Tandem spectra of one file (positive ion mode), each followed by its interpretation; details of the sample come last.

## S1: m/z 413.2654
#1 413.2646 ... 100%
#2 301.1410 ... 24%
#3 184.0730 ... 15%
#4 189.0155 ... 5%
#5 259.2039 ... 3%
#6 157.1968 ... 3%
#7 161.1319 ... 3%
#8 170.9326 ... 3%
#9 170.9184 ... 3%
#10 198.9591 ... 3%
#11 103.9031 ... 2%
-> Low-mass fragments fit 161.1319 C12H17+. Ranked ion formulas (unconfirmed): C19H42O7P+ (56% of fragment height). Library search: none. Retention 794 s.

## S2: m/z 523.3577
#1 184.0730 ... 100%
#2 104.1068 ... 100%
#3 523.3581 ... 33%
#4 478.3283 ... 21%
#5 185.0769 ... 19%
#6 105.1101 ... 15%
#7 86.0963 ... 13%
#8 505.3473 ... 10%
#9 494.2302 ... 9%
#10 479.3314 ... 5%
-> Precursor loses H2O to 505.3473. Ion formula C26H53NO7P+; adduct and structure open. Likely class: Glycerophospholipids. The selected precursor is its M+1 isotope peak. Retention 795 s.

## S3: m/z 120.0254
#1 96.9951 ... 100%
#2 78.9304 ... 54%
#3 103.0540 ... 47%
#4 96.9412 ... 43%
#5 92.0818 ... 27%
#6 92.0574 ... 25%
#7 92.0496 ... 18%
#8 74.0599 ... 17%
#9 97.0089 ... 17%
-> No formula scored well. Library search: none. Retention 797 s.

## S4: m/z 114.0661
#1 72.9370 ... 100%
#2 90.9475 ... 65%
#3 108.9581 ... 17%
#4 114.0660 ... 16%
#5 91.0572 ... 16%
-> Best ion formula, uncertain: C4H8N3O+. This spectrum alone may not be enough to confirm it. Much of the strong signal is not assigned to this ion. Retention 798 s.

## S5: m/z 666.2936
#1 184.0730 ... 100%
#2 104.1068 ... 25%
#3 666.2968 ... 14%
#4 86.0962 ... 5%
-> Low-mass fragments fit 104.1068 C5H14NO+, 86.0962 C5H12N+. Possible markers: 104.1068 (choline). No formula scored well. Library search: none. Retention 801 s.

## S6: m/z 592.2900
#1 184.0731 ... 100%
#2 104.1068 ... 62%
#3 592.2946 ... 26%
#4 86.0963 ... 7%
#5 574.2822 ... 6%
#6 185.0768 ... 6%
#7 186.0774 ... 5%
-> Low-mass fragments fit 104.1068 C5H14NO+, 86.0963 C5H12N+. Possible markers: 104.1068 (choline). No formula scored well. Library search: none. Retention 801 s.

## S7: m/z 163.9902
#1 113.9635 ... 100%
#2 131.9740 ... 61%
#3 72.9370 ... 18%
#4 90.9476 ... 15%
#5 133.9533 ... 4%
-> Reads as inorganic or metal-containing ion. Retention 804 s.

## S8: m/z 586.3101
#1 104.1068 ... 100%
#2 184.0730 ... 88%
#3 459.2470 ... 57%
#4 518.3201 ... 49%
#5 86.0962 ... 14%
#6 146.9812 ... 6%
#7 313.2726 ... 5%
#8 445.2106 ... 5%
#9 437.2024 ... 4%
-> Low-mass fragments fit 104.1068 C5H14NO+, 86.0962 C5H12N+. Possible markers: 104.1068 (choline). No formula scored well. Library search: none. Retention 804 s.

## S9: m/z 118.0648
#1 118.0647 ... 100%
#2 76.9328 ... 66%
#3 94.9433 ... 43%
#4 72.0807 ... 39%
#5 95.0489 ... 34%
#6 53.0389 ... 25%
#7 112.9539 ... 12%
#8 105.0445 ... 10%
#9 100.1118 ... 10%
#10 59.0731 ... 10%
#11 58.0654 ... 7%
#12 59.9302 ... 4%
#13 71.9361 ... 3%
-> Ion formula C8H8N+; adduct and structure open. Retention 805 s.

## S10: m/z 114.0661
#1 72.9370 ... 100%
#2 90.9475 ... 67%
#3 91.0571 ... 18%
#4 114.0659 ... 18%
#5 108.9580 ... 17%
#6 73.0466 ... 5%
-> Best ion formula, uncertain: C4H8N3O+. This spectrum alone may not be enough to confirm it. Much of the strong signal is not assigned to this ion. Retention 805 s.

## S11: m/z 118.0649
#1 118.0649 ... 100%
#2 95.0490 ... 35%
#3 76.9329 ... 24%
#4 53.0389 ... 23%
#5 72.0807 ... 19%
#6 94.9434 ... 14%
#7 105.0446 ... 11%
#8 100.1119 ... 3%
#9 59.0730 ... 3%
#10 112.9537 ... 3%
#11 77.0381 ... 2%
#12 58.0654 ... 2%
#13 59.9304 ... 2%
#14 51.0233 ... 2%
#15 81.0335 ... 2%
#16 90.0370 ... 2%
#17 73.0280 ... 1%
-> Ion formula C8H8N+; adduct and structure open. Retention 812 s.

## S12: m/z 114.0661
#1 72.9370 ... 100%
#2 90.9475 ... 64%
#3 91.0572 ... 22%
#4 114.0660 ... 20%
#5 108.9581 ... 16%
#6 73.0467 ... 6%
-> Best ion formula, uncertain: C4H8N3O+. This spectrum alone may not be enough to confirm it. Much of the strong signal is not assigned to this ion. Retention 813 s.

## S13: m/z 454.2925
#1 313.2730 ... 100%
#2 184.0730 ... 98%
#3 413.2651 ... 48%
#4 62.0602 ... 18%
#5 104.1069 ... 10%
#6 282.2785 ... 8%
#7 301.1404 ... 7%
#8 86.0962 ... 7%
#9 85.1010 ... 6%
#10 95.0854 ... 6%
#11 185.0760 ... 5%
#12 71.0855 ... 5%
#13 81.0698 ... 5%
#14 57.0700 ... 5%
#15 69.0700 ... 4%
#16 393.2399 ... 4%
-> Precursor loses C2H8NO4P to 313.2730. Ion formula C21H45NO7P+; adduct and structure open. Likely class: Glycerophospholipids. A better scan would help confirm this. Retention 816 s.

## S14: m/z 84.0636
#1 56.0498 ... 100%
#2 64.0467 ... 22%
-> C4H7N2+; most likely C4H6N2 as [M+H]+. No structure assigned. The selected precursor is its M+1 isotope peak. Retention 817 s.

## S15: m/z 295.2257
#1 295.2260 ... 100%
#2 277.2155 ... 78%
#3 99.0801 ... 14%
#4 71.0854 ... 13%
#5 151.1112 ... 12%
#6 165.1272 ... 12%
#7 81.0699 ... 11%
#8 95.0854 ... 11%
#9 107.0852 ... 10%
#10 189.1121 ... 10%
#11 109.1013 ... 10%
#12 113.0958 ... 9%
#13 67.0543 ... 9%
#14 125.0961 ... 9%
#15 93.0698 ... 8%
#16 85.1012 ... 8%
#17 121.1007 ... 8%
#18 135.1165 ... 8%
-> Precursor loses H2O to 277.2155. C18H31O3+; most likely C18H30O3 as [M+H]+. No structure assigned. Likely class: Fatty Acyls. Retention 817 s.

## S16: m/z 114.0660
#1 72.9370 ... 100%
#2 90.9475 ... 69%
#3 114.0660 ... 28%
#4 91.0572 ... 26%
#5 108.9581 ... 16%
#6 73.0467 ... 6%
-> Best ion formula, uncertain: C4H8N3O+. This spectrum alone may not be enough to confirm it. Much of the strong signal is not assigned to this ion. Retention 820 s.

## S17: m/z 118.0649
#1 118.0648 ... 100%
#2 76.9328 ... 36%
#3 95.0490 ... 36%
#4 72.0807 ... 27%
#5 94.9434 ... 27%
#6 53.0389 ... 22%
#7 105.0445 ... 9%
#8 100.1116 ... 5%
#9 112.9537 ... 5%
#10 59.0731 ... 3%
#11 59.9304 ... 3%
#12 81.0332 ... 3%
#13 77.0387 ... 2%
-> Ion formula C8H8N+; adduct and structure open. Retention 820 s.

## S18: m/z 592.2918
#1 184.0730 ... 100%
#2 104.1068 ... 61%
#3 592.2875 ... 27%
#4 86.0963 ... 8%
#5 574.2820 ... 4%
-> Low-mass fragments fit 104.1068 C5H14NO+, 86.0963 C5H12N+. Possible markers: 104.1068 (choline). No formula scored well. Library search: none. Retention 821 s.

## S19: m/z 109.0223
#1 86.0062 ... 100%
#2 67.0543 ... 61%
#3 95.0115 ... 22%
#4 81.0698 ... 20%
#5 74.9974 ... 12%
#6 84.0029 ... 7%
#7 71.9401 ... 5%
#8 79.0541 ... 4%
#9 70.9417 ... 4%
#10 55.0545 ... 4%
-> No formula scored well. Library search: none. Retention 822 s.

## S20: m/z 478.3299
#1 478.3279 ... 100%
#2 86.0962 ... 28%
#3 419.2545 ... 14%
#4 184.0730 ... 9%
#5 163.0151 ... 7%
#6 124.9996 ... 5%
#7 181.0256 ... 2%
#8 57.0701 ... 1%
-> Fragments: 419.2545 C21H40O6P+, 184.0730 C5H15NO4P+, 86.0962 C5H12N+. A weak lead: LPC 16:0, C24H50NO7P, [M+H-H2O]+. Retention 822 s.

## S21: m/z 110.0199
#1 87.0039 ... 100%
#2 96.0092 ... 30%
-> Probably not a sample metabolite as such: magnesium adduct ion, MgC2H4N3O+. Retention 824 s.

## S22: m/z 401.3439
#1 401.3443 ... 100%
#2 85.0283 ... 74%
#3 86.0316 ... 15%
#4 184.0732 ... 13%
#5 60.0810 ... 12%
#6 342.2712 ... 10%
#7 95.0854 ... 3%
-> Precursor loses C3H9N to 342.2712. Low-mass fragments fit 85.0283 C4H5O2+, 60.0810 C3H10N+. Possible markers: 85.0283 (the acylcarnitine marker). No formula scored well. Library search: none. Retention 824 s.

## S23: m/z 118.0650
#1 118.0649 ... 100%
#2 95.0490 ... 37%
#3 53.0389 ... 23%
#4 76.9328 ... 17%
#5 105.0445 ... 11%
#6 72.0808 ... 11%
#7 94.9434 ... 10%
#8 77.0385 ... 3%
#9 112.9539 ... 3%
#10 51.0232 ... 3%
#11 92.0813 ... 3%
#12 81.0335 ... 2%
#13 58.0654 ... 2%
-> Fragments: 77.0385 C6H5+, 53.0389 C4H5+. Ion formula C8H8N+; adduct and structure open. Retention 827 s.

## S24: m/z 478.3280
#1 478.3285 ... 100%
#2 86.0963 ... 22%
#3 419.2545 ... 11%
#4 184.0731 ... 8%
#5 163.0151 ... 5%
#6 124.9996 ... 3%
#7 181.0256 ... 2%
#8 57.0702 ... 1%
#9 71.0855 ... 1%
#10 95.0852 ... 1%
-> Precursor loses C3H9N to 419.2545. Likely the lipid LPC 16:0 (C24H50NO7P, [M+H-H2O]+). Retention 829 s.

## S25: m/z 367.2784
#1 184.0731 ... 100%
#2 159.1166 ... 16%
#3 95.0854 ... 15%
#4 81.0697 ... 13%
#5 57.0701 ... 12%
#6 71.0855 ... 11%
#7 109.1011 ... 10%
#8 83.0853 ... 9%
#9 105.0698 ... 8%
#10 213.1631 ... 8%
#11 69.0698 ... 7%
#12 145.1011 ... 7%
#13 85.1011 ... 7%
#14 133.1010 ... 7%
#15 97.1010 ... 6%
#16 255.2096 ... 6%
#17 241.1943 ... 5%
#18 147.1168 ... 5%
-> Low-mass fragments fit 159.1166 C12H15+, 95.0854 C7H11+, 81.0697 C6H9+, 71.0855 C5H11+, 57.0701 C4H9+. No formula scored well. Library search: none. Retention 833 s.

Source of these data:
Organism: Homo sapiens
This injection: material: serum; method: LC-MS/MS positive, data-dependent MS2 setting IE2
Title: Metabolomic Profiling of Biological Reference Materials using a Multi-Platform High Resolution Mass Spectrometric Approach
